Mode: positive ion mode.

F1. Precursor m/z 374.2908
71.0496:21[C4H7O+] 81.0702:10[C6H9+] 85.0651:14[C5H9O+] 88.0759:8[C4H10NO+] 93.0701:8[C7H9+] 95.0856:10[C7H11+] 99.0440:12[C5H7O2+] 99.0806:9[C6H11O+] 105.0700:13[C8H9+] 107.0856:24[C8H11+] 109.0648:8[C7H9O+] 109.1013:14[C8H13+] 119.0855:8[C9H11+] 123.0807:16[C8H11O+] 123.1169:6[C9H15+] 125.0963:26[C8H13O+] 127.0752:9[C7H11O2+] 127.1120:34[C8H15O+] 133.1015:13[C10H13+] 147.1172:7[C11H15+] 149.0597:7[C9H9O2+] 149.0961:8[C10H13O+] 151.1120:11[C10H15O+] 155.1069:32[C9H15O2+] 165.1273:11[C11H17O+] 169.1221:16[C10H17O2+] 175.1480:22[C13H19+] 189.1271:21[C13H17O+] 193.1591:49[C13H21O+] 207.1380:9 211.1696:89[C13H23O2+] 257.1913:9[C18H25O+] 275.2010:34[C18H27O2+ (loss of C2H13NO3)] 293.2116:80[C18H29O3+ (loss of C2H11NO2)] 311.2220:100[C18H31O4+ (loss of C2H9NO)] 374.2935:36[C20H40NO5+ (precursor)]
Best ion formula, uncertain: C20H40NO5+. This spectrum alone may not be enough to confirm it. RT = 3.5 min

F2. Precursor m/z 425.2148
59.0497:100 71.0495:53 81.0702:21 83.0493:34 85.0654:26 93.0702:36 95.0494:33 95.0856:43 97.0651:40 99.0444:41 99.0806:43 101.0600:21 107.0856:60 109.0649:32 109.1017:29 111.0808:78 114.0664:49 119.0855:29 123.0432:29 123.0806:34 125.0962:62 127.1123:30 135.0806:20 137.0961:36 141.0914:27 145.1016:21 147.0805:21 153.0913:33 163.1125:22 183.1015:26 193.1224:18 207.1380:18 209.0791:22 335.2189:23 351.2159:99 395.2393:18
Fragments with one fitting formula: 163.1125 C11H15O+, 145.1016 C11H13+, 141.0914 C8H13O2+, 137.0961 C9H13O+, 135.0806 C9H11O+, 127.1123 C8H15O+, 125.0962 C8H13O+, 123.0806 C8H11O+, 119.0855 C9H11+, 114.0664 C4H8N3O+, 111.0808 C7H11O+, 109.1017 C8H13+, 109.0649 C7H9O+, 107.0856 C8H11+, 101.0600 C5H9O2+, 99.0806 C6H11O+, 99.0444 C5H7O2+, 97.0651 C6H9O+, 95.0856 C7H11+, 95.0494 C6H7O+, 93.0702 C7H9+, 85.0654 C5H9O+, 83.0493 C5H7O+, 81.0702 C6H9+, 71.0495 C4H7O+, 59.0497 C3H7O+. Tentative formulas, best first: C26H33O3S+ 0.34; C18H29N6O6+ 0.21. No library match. RT = 3.6 min

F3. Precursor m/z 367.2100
55.0549:2[C4H7+] 59.0498:3[C3H7O+] 71.0497:3[C4H7O+] 80.0235:4 81.0702:3[C6H9+] 83.0495:3[C5H7O+] 85.0653:2[C5H9O+] 93.0701:3[C7H9+] 95.0494:2[C6H7O+] 95.0858:3[C7H11+] 99.0442:7[C5H7O2+] 99.0807:3[C6H11O+] 101.0598:4[C5H9O2+] 107.0858:3[C8H11+] 109.0647:3[C7H9O+] 123.0418:16[C5H8NaO2+] 123.0807:3[C8H11O+] 125.0961:4[C8H13O+] 127.1119:2[C8H15O+] 135.0811:2[C9H11O+] 137.0603:2[C8H9O2+] 143.1070:2[C8H15O2+] 149.0965:2[C10H13O+] 165.0902:4 166.0971:3 167.1061:3[C10H15O2+] 195.1013:3[C11H15O3+] 207.1004:2[C10H16NaO3+] 211.1452:3 219.0064:4 225.1103:9[C10H18NaO4+] 249.1460:5[C13H22NaO3+] 267.1570:16[C13H24NaO4+] 349.2013:7 349.2462:3 367.2109:100[C18H32NaO6+ (precursor)]
Best ion formula, uncertain: C18H32NaO6+. Another ion of the same compound would help confirm this. RT = 3.5 min

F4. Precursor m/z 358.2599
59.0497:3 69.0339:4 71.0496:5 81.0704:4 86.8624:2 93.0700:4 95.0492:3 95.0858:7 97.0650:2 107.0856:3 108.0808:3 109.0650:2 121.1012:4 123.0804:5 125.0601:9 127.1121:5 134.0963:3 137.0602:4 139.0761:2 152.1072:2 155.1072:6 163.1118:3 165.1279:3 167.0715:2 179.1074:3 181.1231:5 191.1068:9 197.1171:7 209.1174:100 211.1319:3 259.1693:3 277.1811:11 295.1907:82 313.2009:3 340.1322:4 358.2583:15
Fragments with one fitting formula: 155.1072 C9H15O2+, 127.1121 C8H15O+, 125.0601 C7H9O2+, 95.0858 C7H11+. Tentative formulas, best first: C19H36NO5+ 0.46. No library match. RT = 3.5 min

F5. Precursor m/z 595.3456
79.0546:20[C6H7+] 80.0122:5 81.0339:11[C5H5O+] 83.0493:8[C5H7O+] 85.0659:4[C5H9O+] 89.0599:10[C4H9O2+] 91.0546:8[C7H7+] 95.0494:10[C6H7O+] 99.0807:6[C6H11O+] 105.0341:5[C7H5O+] 105.0700:9[C8H9+] 107.0854:5[C8H11+] 109.0647:8[C7H9O+] 117.0704:5[C9H9+] 123.0802:9[C8H11O+] 135.0803:8[C9H11O+] 167.0704:7[C9H11O3+] 181.0497:7[C9H9O4+] 267.1587:7[C15H23O4+] 309.1691:6[C17H25O5+] 337.1988:6[C17H30NaO5+] 381.2256:18[C19H34NaO6+] 437.2481:6 479.2612:25[C24H40NaO8+] 537.3043:10[C27H46NaO9+ (loss of C3H6O)] 544.4269:7 577.3345:8[C30H50NaO9+ (loss of H2O)] 595.3486:100[C30H52NaO10+ (precursor)]
Best ion formula, uncertain: C30H52NaO10+. RT = 3.4 min.
Possible structures for C30H52O10 [M+Na]+ (probability): 0.21 C=C(C(CC(O)C(C)(C)O)OCC(C)C)C1C(O)C(OC(=O)C(C)=CC)C(C)(O)C(OC(C)=O)C1OCC(C)C; 0.05 C=C(C(O)CC(OCC(C)C)C(C)(C)O)C1C(O)C(OC(=O)C(C)=CC)C(C)(O)C(OC(C)=O)C1OCC(C)C; 0.74 none of these

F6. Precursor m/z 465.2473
71.0495:33[C4H7O+] 81.0702:29[C6H9+] 83.0495:25[C5H7O+] 85.0654:23[C5H9O+] 89.0595:27[C4H9O2+] 93.0700:40[C7H9+] 95.0493:27[C6H7O+] 95.0860:24[C7H11+] 99.0444:32[C5H7O2+] 99.0804:25[C6H11O+] 105.0704:28[C8H9+] 107.0856:23[C8H11+] 109.1011:32[C8H13+] 123.0423:35[C5H8NaO2+] 123.0807:34[C8H11O+] 125.0960:53[C8H13O+] 127.1115:26[C8H15O+] 136.0763:41 137.0458:28 139.0753:37[C8H11O2+] 149.0590:29[C9H9O2+] 151.0735:81[C7H12NaO2+] 163.0739:28[C8H12NaO2+] 165.0900:33 167.0697:39[C9H11O3+] 195.0999:24[C9H16NaO3+] 227.1277:23[C12H19O4+] 228.1324:28 245.1395:24[C12H21O5+] 249.1089:25 251.1254:100[C12H20NaO4+] 323.1457:34 349.1628:64[C17H26NaO6+] 365.1922:24 407.2047:69[C20H32NaO7+ (loss of C3H6O)] 447.2348:35[C23H36NaO7+ (loss of H2O)]
Best ion formula, uncertain: C23H38NaO8+. A better scan would help confirm this. RT = 3.5 min

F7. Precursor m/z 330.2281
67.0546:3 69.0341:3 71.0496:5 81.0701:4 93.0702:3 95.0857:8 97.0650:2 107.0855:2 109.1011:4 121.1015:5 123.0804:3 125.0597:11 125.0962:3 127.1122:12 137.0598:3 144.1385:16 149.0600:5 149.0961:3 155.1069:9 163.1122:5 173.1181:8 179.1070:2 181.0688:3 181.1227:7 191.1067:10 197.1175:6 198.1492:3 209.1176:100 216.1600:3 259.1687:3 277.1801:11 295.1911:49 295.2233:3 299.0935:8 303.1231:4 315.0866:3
C17H32NO5+; most likely C17H28O5 as [M+NH4]+. No structure assigned. Some main peaks are unassigned, so the spectrum may be mixed. RT = 3.5 min

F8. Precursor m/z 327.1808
59.0497:12[C3H7O+] 71.0495:4 81.0701:5[C6H9+] 93.0701:5[C7H9+] 95.0493:4[C6H7O+] 95.0856:5[C7H11+] 97.0649:3 107.0859:6[C8H11+] 109.0653:5[C7H9O+] 111.0806:4[C7H11O+] 119.0857:5[C9H11+] 121.1012:4 123.0808:6[C8H11O+] 125.0965:7[C8H13O+] 133.0650:9[C9H9O+] 135.0442:6[C8H7O2+] 137.0599:4 137.0965:4[C9H13O+] 139.0755:5[C8H11O2+] 143.1069:3 145.0650:32[C10H9O+] 149.0964:3 163.0754:8[C10H11O2+] 163.1117:3 177.0916:5[C11H13O2+] 183.1018:6[C10H15O3+] 189.0913:6 193.0862:4 221.1177:100[C13H17O3+] 239.1282:58[C13H19O4+ (loss of C4H8O2)] 257.1382:15[C13H21O5+ (loss of C4H6O)] 265.1437:22[C15H21O4+ (loss of C2H6O2)] 273.1498:4 291.1590:3 291.1957:9 327.1787:10[C17H27O6+ (precursor)]
C17H27O6+; most likely C17H26O6 as [M+H]+. No structure assigned. RT = 3.4 min

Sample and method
Organism: Homo sapiens
MS platform: Q Exactive
Sample metadata: time: day 22; clinical group: Staphylococcus aureus device infection; treatment: bacteriophage therapy with antibiotics; extract: methanol-water (4:1); method: C18 reverse phase, positive ESI, Q Exactive; material: saliva swab
Project: Bacteriophage
